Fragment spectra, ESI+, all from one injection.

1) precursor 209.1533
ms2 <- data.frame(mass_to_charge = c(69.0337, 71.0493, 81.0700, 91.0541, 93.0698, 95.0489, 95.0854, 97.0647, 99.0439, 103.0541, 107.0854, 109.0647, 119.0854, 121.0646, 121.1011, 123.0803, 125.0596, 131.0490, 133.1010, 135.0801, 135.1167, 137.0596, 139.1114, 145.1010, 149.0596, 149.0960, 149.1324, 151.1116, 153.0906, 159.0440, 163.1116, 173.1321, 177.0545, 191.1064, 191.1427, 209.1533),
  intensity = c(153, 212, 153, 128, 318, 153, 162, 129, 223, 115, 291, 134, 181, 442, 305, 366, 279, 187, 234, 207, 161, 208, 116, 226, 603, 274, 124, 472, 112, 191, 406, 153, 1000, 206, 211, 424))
Likely formula C13H20O2 ([M+H]+, ion C13H21O2+). Observed at 158 s.
Assigned peaks: 69.0337 = C4H5O+ (C9H16O lost) | 71.0493 = C4H7O+ (C9H14O lost) | 81.0700 = C6H9+ (C7H12O2 lost) | 91.0541 = C7H7+ (C6H14O2 lost) | 93.0698 = C7H9+ (C6H12O2 lost) | 95.0489 = C6H7O+ (C7H14O lost) | 95.0854 = C7H11+ (C6H10O2 lost) | 97.0647 = C6H9O+ (C7H12O lost) | 99.0439 = C5H7O2+ (C8H14 lost) | 103.0541 = C8H7+ (C5H14O2 lost) | 107.0854 = C8H11+ (C5H10O2 lost) | 109.0647 = C7H9O+ (C6H12O lost) | 119.0854 = C9H11+ (C4H10O2 lost) | 121.0646 = C8H9O+ (C5H12O lost) | 125.0596 = C7H9O2+ (C6H12 lost) | 135.1167 = C10H15+ (C3H6O2 lost) | 137.0596 = C8H9O2+ (C5H12 lost) | 139.1114 = C9H15O+ (C4H6O lost) | 145.1010 = C11H13+ (C2H8O2 lost) | 149.0960 = C10H13O+ (C3H8O lost) | 149.1324 = C11H17+ (C2H4O2 lost) | 151.1116 = C10H15O+ (C3H6O lost) | 153.0906 = C9H13O2+ (C4H8 lost) | 163.1116 = C11H15O+ (C2H6O lost) | 173.1321 = C13H17+ (2 H2O lost) | 191.1427 = C13H19O+ (H2O lost) | 209.1533 = C13H21O2+ precursor

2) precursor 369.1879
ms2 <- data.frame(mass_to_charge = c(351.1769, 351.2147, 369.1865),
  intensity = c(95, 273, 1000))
Best ion formula, uncertain: C17H30NaO7+. Another ion of the same compound would help confirm this. Observed at 156 s.

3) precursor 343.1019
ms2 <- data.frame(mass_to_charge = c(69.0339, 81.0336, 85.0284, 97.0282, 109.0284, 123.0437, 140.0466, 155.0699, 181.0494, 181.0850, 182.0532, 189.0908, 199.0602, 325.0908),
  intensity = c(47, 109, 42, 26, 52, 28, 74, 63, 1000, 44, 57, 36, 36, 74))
Tentatively COc1cc(C(=O)OCC2OC(O)C(O)C(O)C2O)cc(OC)c1O or a related isomer (C15H20O10, [M+H-H2O]+). Likely class: Tannins. Observed at 157 s.
Chance of each structure for C15H20O10 [M+H-H2O]+: 0.59 COc1cc(C(=O)OCC2OC(O)C(O)C(O)C2O)cc(OC)c1O | 0.05 Benzoic acid + 1O, 2MeO, O-Hex, COc1cc(C(=O)OC2OC(CO)C(O)C(O)C2O)cc(OC)c1O | 0.36 not listed
Assigned peaks: 69.0339 = C4H5O+ | 81.0336 = C5H5O+ | 85.0284 = C4H5O2+ | 109.0284 = C6H5O2+ | 155.0699 = C8H11O3+ (C7H8O6 lost) | 181.0494 = C9H9O4+ (C6H10O5 lost) | 181.0850 = C10H13O3+ (C5H6O6 lost) | 325.0908 = C15H17O8+ (H2O lost)

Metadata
Organism or sample type: Homo sapiens
MS platform: Q Exactive
Study design: Human stool metabolomics from healthy adults sampled at baseline and during sleep restriction or sleep loss. Samples were collected at two visits, with repeated injections of each sample. Blanks, wash runs and a standard mix serve as controls.
Preparation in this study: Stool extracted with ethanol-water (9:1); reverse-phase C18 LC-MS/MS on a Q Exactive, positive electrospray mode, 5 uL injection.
Run details: treatment: sleep restriction/sleep loss; extract: ethanol-water (9:1); time: visit 2; material: stool; method: C18 reverse phase, positive mode, Q Exactive
Study: ONR Primary - Stool
Accession: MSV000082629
